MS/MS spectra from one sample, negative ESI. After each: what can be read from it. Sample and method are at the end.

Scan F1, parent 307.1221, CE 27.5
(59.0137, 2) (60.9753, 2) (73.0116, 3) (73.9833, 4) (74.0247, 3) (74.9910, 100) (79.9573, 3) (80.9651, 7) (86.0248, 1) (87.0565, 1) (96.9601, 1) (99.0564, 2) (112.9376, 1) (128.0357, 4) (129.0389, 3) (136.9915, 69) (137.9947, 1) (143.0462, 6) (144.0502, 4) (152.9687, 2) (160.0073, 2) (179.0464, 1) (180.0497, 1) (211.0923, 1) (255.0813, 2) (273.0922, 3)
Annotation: Formula candidates: C13H23O6S-, score 0.35.

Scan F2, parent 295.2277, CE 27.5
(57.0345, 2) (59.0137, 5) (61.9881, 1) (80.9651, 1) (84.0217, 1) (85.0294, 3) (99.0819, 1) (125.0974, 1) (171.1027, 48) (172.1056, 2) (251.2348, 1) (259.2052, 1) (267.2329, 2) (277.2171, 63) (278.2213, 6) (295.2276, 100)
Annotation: Probably FA 18:2;O, C18H32O3, as [M-H]-. Estimated probability 0.78.
Assigned peaks: 59.0137 C2H3O2-; 85.0294 C4H5O2-; 171.1027 C9H15O3- (C9H16 lost); 277.2171 C18H29O2- (H2O lost); 295.2276 precursor

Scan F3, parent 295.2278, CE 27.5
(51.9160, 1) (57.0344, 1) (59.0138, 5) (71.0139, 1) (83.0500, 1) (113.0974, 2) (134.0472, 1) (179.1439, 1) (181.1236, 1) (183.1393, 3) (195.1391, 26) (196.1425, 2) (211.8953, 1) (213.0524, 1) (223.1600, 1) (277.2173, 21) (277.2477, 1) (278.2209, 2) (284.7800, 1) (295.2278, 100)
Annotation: Tentatively the lipid FA 18:2;O (C18H32O3, [M-H]-). Estimated probability 0.54.
Assigned peaks: 57.0344 C3H5O-; 59.0138 C2H3O2-; 113.0974 C7H13O- (C11H18O2 lost); 179.1439 C12H19O- (C6H12O2 lost); 183.1393 C11H19O2- (C7H12O lost); 195.1391 C12H19O2- (C6H12O lost); 277.2173 C18H29O2- (H2O lost); 295.2278 precursor

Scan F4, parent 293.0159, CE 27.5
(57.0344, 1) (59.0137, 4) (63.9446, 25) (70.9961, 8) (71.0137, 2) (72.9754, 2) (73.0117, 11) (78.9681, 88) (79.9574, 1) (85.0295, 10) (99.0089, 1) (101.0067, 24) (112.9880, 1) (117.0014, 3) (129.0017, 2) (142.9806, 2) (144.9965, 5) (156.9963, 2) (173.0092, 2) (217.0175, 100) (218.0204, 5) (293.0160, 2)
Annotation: Formula candidates: C10H13O6S2-, score 0.76. If right, neutral C10H14O6S2, [M-H]-. Under C10H13O6S2-: fragments: 217.0175 C8H9O5S-, 144.9965 C5H5O3S-, 101.0067 C4H5OS-, 85.0295 C4H5O2-, 78.9681 CH3S2-, 73.0117 C3H5S-, 70.9961 C3H3S-.

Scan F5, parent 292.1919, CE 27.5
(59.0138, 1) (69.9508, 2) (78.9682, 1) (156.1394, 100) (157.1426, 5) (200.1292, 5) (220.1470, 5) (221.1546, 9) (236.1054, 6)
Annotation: Likely Nonivamide, CCCCCCCCC(=O)NCc1ccc(O)c(OC)c1 (C17H27NO3, [M-H]-). Estimated probability 0.74.
Ranked candidates for C17H27NO3 [M-H]-: 74% Nonivamide, CCCCCCCCC(=O)NCc1ccc(O)c(OC)c1; 16% Nordihydrocapsaicin, COc1cc(CNC(=O)CCCCCC(C)C)ccc1O; 10% something else
Assigned peaks: 156.1394 C9H18NO- (piece *NC(=O)CCCCCCCC); 200.1292 C10H18NO3- (C7H8 lost); 221.1546 C14H21O2- (C3H5NO lost)

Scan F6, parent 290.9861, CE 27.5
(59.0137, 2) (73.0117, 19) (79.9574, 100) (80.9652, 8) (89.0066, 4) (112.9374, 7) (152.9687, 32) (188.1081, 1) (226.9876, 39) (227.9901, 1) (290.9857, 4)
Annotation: Reads as inorganic or metal-containing ion. Estimated probability 0.80.

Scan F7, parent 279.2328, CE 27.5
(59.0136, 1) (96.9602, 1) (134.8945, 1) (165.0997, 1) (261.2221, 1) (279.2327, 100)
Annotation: C18H31O2-; most likely C18H32O2 as [M-H]-. No structure assigned.

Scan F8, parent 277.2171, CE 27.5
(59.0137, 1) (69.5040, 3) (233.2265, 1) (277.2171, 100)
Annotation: The ion is C18H29O2-.

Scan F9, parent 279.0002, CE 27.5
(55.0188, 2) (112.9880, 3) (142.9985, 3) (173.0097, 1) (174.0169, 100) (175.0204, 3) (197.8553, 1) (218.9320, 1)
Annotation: Formula candidates: C9H11O6S2-, score 0.61; C8H7O11-, score 0.26. If right, neutral C9H12O6S2, [M-H]-.

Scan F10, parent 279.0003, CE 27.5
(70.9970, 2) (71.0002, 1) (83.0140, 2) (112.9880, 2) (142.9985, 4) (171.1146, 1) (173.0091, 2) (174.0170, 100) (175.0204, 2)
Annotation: Formula candidates: C9H11O6S2-, score 0.77; C8H7O11-, score 0.22. If right, neutral C9H12O6S2, [M-H]-.

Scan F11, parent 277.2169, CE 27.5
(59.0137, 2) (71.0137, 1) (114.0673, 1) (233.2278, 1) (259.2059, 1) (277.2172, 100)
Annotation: C18H29O2-; most likely C18H30O2 as [M-H]-. No structure assigned. Class: Fatty Acyls. Estimated probability 0.95.
Assigned peaks: 59.0137 C2H3O2-; 71.0137 C3H3O2-; 233.2278 C17H29- (CO2 lost); 277.2172 precursor

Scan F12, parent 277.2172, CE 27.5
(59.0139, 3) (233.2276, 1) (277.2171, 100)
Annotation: C18H29O2-; most likely C18H30O2 as [M-H]-. No structure assigned. Class: Fatty Acyls. Estimated probability 0.99.
Assigned peaks: 59.0139 C2H3O2-; 233.2276 C17H29- (CO2 lost); 277.2171 precursor

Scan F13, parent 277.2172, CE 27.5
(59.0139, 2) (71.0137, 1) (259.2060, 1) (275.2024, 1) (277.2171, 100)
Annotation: C18H29O2-; most likely C18H30O2 as [M-H]-. No structure assigned. Class: Fatty Acyls. Estimated probability 1.00.
Assigned peaks: 59.0139 C2H3O2-; 71.0137 C3H3O2-; 277.2171 precursor

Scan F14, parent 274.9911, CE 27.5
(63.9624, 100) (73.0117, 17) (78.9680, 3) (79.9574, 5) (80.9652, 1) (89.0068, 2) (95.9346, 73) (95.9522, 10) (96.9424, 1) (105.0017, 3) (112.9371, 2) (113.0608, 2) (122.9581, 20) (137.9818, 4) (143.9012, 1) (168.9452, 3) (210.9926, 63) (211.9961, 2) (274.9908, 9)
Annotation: Reads as inorganic or metal-containing ion. Estimated probability 0.80.

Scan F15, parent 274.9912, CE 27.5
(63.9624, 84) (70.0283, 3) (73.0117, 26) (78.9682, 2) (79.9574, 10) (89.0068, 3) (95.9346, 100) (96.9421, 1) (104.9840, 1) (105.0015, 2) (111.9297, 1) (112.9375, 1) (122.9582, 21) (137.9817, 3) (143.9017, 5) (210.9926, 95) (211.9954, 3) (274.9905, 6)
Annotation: Reads as inorganic or metal-containing ion. Estimated probability 0.80.

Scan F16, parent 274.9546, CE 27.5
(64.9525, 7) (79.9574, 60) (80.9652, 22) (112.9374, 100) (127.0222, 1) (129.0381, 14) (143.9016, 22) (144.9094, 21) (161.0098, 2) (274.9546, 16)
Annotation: Reads as inorganic or metal-containing ion. Estimated probability 0.80.

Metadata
Species named by the depositors: Allium macrostemon
MS platform: Q Exactive
Project: Reference metabolome of Allium macrostemon, several tissues, redundant spectra removed
